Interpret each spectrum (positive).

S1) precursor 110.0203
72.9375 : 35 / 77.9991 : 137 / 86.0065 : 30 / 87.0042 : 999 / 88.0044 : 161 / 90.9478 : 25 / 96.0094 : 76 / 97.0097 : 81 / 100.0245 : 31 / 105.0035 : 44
Probably not a sample metabolite as such: magnesium adduct ion, MgC2H4N3O+. Elutes at 8.5 min.

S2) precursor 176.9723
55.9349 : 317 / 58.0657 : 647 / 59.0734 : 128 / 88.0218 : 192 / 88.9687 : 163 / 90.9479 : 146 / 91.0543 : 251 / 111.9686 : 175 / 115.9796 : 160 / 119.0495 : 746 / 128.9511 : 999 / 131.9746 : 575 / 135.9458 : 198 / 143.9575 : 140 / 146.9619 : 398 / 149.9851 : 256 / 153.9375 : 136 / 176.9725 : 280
Likely inorganic or metal-containing ion. Elutes at 8.5 min.

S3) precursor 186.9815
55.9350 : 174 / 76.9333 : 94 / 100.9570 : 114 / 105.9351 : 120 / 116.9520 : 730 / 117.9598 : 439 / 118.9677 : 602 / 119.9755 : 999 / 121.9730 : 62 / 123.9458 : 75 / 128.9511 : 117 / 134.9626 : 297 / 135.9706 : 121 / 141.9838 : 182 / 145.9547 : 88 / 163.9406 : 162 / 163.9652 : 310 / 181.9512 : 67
Likely inorganic or metal-containing ion. Elutes at 8.5 min.

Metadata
Organism or sample type: Homo sapiens
Mass spectrometer: Q Exactive
Material: serum
Data set: U19 T1000 Serum Untargeted Metabolomics
